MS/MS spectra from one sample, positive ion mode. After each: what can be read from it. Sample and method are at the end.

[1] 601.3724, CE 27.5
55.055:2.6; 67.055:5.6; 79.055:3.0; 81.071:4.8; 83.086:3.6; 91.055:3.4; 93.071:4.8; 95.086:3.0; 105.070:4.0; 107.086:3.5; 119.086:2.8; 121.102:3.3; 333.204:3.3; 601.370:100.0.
Fragments with one fitting formula: 121.102 C9H13+, 119.086 C9H11+, 107.086 C8H11+, 105.070 C8H9+, 95.086 C7H11+, 91.055 C7H7+, 83.086 C6H11+. Commonly read as 91.055 (benzyl or tropylium), though other structures fit. No formula scored well. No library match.

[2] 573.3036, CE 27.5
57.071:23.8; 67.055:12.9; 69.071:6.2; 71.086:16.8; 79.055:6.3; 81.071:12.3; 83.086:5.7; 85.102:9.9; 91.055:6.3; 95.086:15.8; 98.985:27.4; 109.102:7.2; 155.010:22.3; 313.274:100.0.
Probably LPI 16:0, C25H49O12P, as [M+H]+. Estimated probability 0.77.
Peaks:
  313.274 = C19H37O3+
  155.010 = C3H8O5P+
  109.102 = C8H13+
  98.985 = H4O4P+
  95.086 = C7H11+
  91.055 = C7H7+
  85.102 = C6H13+
  83.086 = C6H11+
  81.071 = C6H9+
  79.055 = C6H7+
  71.086 = C5H11+
  69.071 = C5H9+
  67.055 = C5H7+
  57.071 = C4H9+

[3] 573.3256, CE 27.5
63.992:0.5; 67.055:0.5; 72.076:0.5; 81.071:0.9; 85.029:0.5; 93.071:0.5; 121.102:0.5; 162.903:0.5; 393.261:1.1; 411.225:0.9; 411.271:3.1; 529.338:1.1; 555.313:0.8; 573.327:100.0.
Precursor loses C6H10O5 to 411.271, C6H12O6 to 393.261. No formula scored well. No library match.

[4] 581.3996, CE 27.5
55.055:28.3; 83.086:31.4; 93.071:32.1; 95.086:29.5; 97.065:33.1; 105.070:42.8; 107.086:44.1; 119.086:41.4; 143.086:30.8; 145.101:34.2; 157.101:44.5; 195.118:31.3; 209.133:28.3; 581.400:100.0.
Tentative composition C40H53O3+. Estimated probability 0.59.
Peaks:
  581.400 = C40H53O3+ (precursor)
  209.133 = C16H17+
  195.118 = C15H15+
  157.101 = C12H13+
  145.101 = C11H13+
  143.086 = C11H11+
  119.086 = C9H11+
  107.086 = C8H11+
  105.070 = C8H9+
  97.065 = C6H9O+
  95.086 = C7H11+
  93.071 = C7H9+
  83.086 = C6H11+
  55.055 = C4H7+

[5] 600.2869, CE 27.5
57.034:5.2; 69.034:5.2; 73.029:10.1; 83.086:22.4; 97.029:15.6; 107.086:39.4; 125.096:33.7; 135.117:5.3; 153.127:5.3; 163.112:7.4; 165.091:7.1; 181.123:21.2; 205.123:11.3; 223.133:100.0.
Tentative composition C25H46NO15+. Estimated probability 0.51.
Peaks:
  223.133 = C13H19O3+
  205.123 = C13H17O2+
  181.123 = C11H17O2+
  165.091 = C10H13O2+
  163.112 = C11H15O+
  153.127 = C10H17O+
  135.117 = C10H15+
  125.096 = C8H13O+
  107.086 = C8H11+
  97.029 = C5H5O2+
  83.086 = C6H11+
  73.029 = C3H5O2+
  69.034 = C4H5O+
  57.034 = C3H5O+

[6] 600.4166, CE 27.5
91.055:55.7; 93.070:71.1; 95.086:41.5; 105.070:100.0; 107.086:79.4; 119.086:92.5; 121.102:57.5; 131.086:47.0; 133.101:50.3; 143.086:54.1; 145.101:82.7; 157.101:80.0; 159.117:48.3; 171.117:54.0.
Fragments with one fitting formula: 171.117 C13H15+, 159.117 C12H15+, 157.101 C12H13+, 145.101 C11H13+, 143.086 C11H11+, 133.101 C10H13+, 131.086 C10H11+, 121.102 C9H13+, 119.086 C9H11+, 107.086 C8H11+, 105.070 C8H9+, 95.086 C7H11+, 93.070 C7H9+. No formula scored well. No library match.

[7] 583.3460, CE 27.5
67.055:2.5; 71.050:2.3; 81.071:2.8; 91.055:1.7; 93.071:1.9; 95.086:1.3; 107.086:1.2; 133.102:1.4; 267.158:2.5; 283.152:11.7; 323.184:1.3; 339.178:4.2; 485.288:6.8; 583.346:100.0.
Fragments with one fitting formula: 133.102 C10H13+, 107.086 C8H11+. No formula scored well. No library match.

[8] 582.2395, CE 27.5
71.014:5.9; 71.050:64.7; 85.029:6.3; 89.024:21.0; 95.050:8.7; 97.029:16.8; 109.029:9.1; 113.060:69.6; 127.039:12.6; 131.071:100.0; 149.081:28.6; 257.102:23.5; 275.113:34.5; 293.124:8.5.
Tentative composition C24H40NO15+. Estimated probability 0.82.
Peaks:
  293.124 = C12H21O8+
  275.113 = C12H19O7+
  257.102 = C12H17O6+
  149.081 = C6H13O4+
  131.071 = C6H11O3+
  127.039 = C6H7O3+
  113.060 = C6H9O2+
  109.029 = C6H5O2+
  97.029 = C5H5O2+
  95.050 = C6H7O+
  89.024 = C3H5O3+
  85.029 = C4H5O2+
  71.050 = C4H7O+
  71.014 = C3H3O2+

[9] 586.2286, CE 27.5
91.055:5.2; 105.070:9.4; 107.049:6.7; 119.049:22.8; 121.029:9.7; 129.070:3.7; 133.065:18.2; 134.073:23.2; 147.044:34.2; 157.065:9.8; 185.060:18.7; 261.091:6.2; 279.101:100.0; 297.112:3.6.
Tentative formulas, best first: C30H36NO11+ (score 0.82, explains 97%). Assuming C30H36NO11+: fragment formulas: 279.101 C18H15O3+, 261.091 C18H13O2+, 185.060 C12H9O2+, 157.065 C11H9O+, 147.044 C9H7O2+, 133.065 C9H9O+, 121.029 C7H5O2+, 119.049 C8H7O+, 107.049 C7H7O+, 105.070 C8H9+, 91.055 C7H7+. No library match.

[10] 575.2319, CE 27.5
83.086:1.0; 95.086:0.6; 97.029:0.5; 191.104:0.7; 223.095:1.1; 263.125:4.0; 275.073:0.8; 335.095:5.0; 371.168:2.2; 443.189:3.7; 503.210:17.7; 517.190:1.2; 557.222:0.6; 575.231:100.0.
Tentative composition C24H40NaO14+. Estimated probability 0.84.
Peaks:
  575.231 = C24H40NaO14+ (precursor)
  503.210 = C21H36NaO12+ (loss of C3H4O2)
  443.189 = C19H32NaO10+
  371.168 = C16H28NaO8+
  335.095 = C11H20NaO10+
  275.073 = C9H16NaO8+
  263.125 = C13H20NaO4+
  223.095 = C10H16NaO4+
  83.086 = C6H11+

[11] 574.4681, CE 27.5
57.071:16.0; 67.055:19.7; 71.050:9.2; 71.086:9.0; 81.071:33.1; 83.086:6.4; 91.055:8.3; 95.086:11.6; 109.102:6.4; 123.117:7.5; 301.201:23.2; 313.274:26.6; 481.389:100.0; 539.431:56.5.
Tentative composition C32H64NO7+.
Peaks:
  539.431 = C32H59O6+ (loss of H2O + NH3)
  481.389 = C29H53O5+ (loss of C3H11NO2)
  313.274 = C19H37O3+
  301.201 = C16H29O5+
  123.117 = C9H15+
  109.102 = C8H13+
  95.086 = C7H11+
  91.055 = C7H7+
  83.086 = C6H11+
  81.071 = C6H9+
  71.086 = C5H11+
  71.050 = C4H7O+
  67.055 = C5H7+
  57.071 = C4H9+

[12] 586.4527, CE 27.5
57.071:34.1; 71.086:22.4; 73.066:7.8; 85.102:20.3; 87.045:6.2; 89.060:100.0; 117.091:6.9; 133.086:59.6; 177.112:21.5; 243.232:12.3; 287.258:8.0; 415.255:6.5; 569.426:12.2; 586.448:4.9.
[M+NH4]+ of C29H60O10; a weak lead is CCCCCCCCCCCOCCOCCOCCOCCOCCOCCOCCOCCOCCO or something close to it. Estimated probability 0.62.
Peaks:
  586.448 = C29H64NO10+ (precursor)
  569.426 = C29H61O10+ (loss of NH3)
  415.255 = C18H39O10+
  287.258 = C17H35O3+
  243.232 = C15H31O2+
  177.112 = C8H17O4+
  133.086 = C6H13O3+
  117.091 = C6H13O2+
  89.060 = C4H9O2+
  87.045 = C4H7O2+
  85.102 = C6H13+
  73.066 = C4H9O+
  71.086 = C5H11+
  57.071 = C4H9+
Chance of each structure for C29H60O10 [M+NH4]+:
  CCCCCCCCCCCOCCOCCOCCOCCOCCOCCOCCOCCOCCO (0.62)
  none of these (0.38)

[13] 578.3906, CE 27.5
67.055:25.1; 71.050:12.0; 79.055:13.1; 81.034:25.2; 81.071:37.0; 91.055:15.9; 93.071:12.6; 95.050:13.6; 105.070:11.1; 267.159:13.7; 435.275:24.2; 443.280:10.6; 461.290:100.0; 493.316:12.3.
Fragments with one fitting formula: 105.070 C8H9+, 95.050 C6H7O+. No formula scored well. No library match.

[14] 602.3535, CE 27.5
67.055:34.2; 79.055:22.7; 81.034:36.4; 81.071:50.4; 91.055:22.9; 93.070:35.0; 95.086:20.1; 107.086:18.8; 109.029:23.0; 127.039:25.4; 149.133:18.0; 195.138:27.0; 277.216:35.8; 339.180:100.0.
Tentative composition C30H52NO11+. Estimated probability 0.80.
Peaks:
  339.180 = C18H27O6+
  277.216 = C18H29O2+
  195.138 = C12H19O2+
  149.133 = C11H17+
  127.039 = C6H7O3+
  109.029 = C6H5O2+
  107.086 = C8H11+
  95.086 = C7H11+
  93.070 = C7H9+
  91.055 = C7H7+
  81.071 = C6H9+
  81.034 = C5H5O+
  79.055 = C6H7+
  67.055 = C5H7+

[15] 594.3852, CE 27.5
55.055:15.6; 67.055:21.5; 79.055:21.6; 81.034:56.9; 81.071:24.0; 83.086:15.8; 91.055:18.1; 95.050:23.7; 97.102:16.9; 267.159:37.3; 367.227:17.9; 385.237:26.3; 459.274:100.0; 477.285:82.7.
Fragments with one fitting formula: 97.102 C7H13+, 95.050 C6H7O+, 91.055 C7H7+. Commonly read as 91.055 (benzyl or tropylium), though other structures fit. No formula scored well. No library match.

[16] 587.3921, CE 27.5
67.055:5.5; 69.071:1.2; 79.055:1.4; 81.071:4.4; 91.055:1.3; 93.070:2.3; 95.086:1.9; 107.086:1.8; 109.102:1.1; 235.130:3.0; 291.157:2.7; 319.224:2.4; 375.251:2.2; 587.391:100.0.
Tentative composition C33H56NaO7+. Estimated probability 0.51.
Peaks:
  587.391 = C33H56NaO7+ (precursor)
  375.251 = C21H36NaO4+
  319.224 = C18H32NaO3+
  291.157 = C15H24NaO4+
  235.130 = C12H20NaO3+
  109.102 = C8H13+
  107.086 = C8H11+
  95.086 = C7H11+
  93.070 = C7H9+
  91.055 = C7H7+
  81.071 = C6H9+
  79.055 = C6H7+
  69.071 = C5H9+
  67.055 = C5H7+

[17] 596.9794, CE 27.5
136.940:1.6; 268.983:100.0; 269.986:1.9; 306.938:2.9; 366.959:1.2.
Reads as inorganic or metal-containing ion. Estimated probability 0.65.

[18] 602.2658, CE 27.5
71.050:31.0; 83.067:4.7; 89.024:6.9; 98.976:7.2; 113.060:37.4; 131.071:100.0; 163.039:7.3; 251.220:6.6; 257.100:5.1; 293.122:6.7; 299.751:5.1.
Tentative composition C24H44NO16+. Estimated probability 0.68.
Peaks:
  163.039 = C9H7O3+
  131.071 = C6H11O3+
  113.060 = C6H9O2+
  89.024 = C3H5O3+
  71.050 = C4H7O+

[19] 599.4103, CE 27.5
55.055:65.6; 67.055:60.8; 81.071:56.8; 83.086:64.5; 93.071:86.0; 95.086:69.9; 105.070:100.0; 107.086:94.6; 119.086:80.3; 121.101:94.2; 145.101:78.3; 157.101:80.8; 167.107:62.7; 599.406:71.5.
Tentative formulas, best first: C40H55O4+ (score 0.78, explains 77%). If right, neutral C40H54O4, [M+H]+. Assuming C40H55O4+: main product ions: 167.107 C10H15O2+, 157.101 C12H13+, 145.101 C11H13+, 121.101 C9H13+, 119.086 C9H11+, 107.086 C8H11+, 105.070 C8H9+, 95.086 C7H11+, 93.071 C7H9+, 83.086 C6H11+, 81.071 C6H9+, 67.055 C5H7+, 55.055 C4H7+. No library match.

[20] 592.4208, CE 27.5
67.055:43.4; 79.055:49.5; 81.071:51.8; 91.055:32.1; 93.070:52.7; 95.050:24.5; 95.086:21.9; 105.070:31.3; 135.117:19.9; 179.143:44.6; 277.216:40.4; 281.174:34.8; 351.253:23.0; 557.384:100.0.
Tentative composition C34H58NO7+.
Peaks:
  557.384 = C34H53O6+ (loss of H2O + NH3)
  351.253 = C21H35O4+
  281.174 = C16H25O4+
  277.216 = C18H29O2+
  179.143 = C12H19O+
  135.117 = C10H15+
  105.070 = C8H9+
  95.086 = C7H11+
  95.050 = C6H7O+
  93.070 = C7H9+
  91.055 = C7H7+
  81.071 = C6H9+
  79.055 = C6H7+
  67.055 = C5H7+

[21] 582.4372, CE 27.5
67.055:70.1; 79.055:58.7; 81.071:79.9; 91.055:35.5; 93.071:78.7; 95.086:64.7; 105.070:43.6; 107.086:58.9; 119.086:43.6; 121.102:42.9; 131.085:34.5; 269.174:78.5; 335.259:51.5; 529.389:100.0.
Tentative composition C33H60NO7+. Estimated probability 0.71.
Peaks:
  529.389 = C33H53O5+ (loss of 2 H2O + NH3)
  269.174 = C15H25O4+
  131.085 = C10H11+
  121.102 = C9H13+
  119.086 = C9H11+
  107.086 = C8H11+
  105.070 = C8H9+
  95.086 = C7H11+
  93.071 = C7H9+
  91.055 = C7H7+
  81.071 = C6H9+
  79.055 = C6H7+
  67.055 = C5H7+

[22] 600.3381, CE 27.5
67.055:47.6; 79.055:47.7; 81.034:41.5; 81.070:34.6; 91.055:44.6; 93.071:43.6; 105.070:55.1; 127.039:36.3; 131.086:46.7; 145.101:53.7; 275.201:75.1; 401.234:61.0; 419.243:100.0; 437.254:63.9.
Ion C30H50NO11+, likely [M+NH4]+ of C30H46O11; structure open. Estimated probability 0.82.
Peaks:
  437.254 = C24H37O7+
  419.243 = C24H35O6+
  275.201 = C18H27O2+
  145.101 = C11H13+
  131.086 = C10H11+
  127.039 = C6H7O3+
  105.070 = C8H9+
  93.071 = C7H9+
  91.055 = C7H7+
  81.070 = C6H9+
  81.034 = C5H5O+
  79.055 = C6H7+
  67.055 = C5H7+

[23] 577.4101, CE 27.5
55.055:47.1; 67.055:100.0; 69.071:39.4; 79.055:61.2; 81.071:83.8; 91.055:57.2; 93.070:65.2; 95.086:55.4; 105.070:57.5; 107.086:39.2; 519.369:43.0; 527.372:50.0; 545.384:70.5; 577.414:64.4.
Precursor loses CH4O to 545.384. Fragments with one fitting formula: 107.086 C8H11+, 105.070 C8H9+, 95.086 C7H11+, 93.070 C7H9+, 91.055 C7H7+. Commonly read as 91.055 (benzyl or tropylium), though other structures fit. No formula scored well. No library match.

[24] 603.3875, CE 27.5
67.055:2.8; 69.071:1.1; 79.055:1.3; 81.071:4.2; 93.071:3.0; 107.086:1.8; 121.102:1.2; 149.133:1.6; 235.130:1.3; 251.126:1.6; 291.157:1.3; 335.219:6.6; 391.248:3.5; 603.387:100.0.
Tentative composition C33H56NaO8+. Estimated probability 0.57.
Peaks:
  603.387 = C33H56NaO8+ (precursor)
  391.248 = C23H35O5+
  335.219 = C18H32NaO4+
  291.157 = C15H24NaO4+
  251.126 = C12H20NaO4+
  235.130 = C12H20NaO3+
  149.133 = C11H17+
  121.102 = C9H13+
  107.086 = C8H11+
  93.071 = C7H9+
  81.071 = C6H9+
  79.055 = C6H7+
  69.071 = C5H9+
  67.055 = C5H7+

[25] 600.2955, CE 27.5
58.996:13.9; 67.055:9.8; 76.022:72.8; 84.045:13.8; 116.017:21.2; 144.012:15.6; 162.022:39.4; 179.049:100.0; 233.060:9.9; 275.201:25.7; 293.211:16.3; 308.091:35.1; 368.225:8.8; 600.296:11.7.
Tentative composition C28H46N3O9S+. Likely class: Carboxylic acids and derivatives. Estimated probability 0.86.
Peaks:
  600.296 = C28H46N3O9S+ (precursor)
  368.225 = C20H34NO3S+
  293.211 = C18H29O3+
  275.201 = C18H27O2+
  162.022 = C5H8NO3S+
  144.012 = C5H6NO2S+
  116.017 = C4H6NOS+
  84.045 = C4H6NO+
  76.022 = C2H6NS+
  67.055 = C5H7+
  58.996 = C2H3S+

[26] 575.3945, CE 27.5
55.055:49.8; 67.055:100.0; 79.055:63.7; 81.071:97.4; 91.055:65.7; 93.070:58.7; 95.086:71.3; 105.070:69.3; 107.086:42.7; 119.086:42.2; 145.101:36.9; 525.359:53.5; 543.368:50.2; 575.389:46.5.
Ion C34H55O7+, likely [M+H]+ of C34H54O7; structure open. Estimated probability 0.76.
Peaks:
  575.389 = C34H55O7+ (precursor)
  543.368 = C33H51O6+ (loss of CH4O)
  525.359 = C33H49O5+ (loss of CH6O2)
  145.101 = C11H13+
  119.086 = C9H11+
  107.086 = C8H11+
  105.070 = C8H9+
  95.086 = C7H11+
  93.070 = C7H9+
  91.055 = C7H7+
  81.071 = C6H9+
  79.055 = C6H7+
  67.055 = C5H7+
  55.055 = C4H7+

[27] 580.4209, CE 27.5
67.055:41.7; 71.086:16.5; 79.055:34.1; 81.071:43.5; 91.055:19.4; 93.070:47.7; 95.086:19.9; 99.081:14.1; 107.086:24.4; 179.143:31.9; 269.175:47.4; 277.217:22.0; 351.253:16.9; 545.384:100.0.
Tentative composition C33H58NO7+.
Peaks:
  545.384 = C33H53O6+ (loss of H2O + NH3)
  351.253 = C21H35O4+
  277.217 = C18H29O2+
  269.175 = C15H25O4+
  179.143 = C12H19O+
  107.086 = C8H11+
  99.081 = C6H11O+
  95.086 = C7H11+
  93.070 = C7H9+
  91.055 = C7H7+
  81.071 = C6H9+
  79.055 = C6H7+
  71.086 = C5H11+
  67.055 = C5H7+

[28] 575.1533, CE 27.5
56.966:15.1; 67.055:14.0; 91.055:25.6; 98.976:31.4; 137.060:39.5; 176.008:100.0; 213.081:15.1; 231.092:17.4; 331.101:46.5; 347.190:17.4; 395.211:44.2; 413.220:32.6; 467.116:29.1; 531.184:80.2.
Fragments with one fitting formula: 137.060 C8H9O2+. No formula scored well. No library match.

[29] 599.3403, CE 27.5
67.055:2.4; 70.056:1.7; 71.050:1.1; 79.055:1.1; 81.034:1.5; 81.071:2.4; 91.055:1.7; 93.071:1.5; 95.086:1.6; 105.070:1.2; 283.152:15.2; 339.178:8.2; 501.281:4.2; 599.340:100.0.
Tentative composition C29H52NaO11+. Estimated probability 0.59.
Peaks:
  599.340 = C29H52NaO11+ (precursor)
  339.178 = C16H28NaO6+
  283.152 = C13H24NaO5+
  105.070 = C8H9+
  95.086 = C7H11+
  93.071 = C7H9+
  91.055 = C7H7+
  81.071 = C6H9+
  81.034 = C5H5O+
  79.055 = C6H7+
  71.050 = C4H7O+
  67.055 = C5H7+

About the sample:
Study organism: Bergenia purpurascens
Instrument: Q Exactive
Title: Reference metabolome of Bergenia purpurascens, several tissues, redundant spectra removed
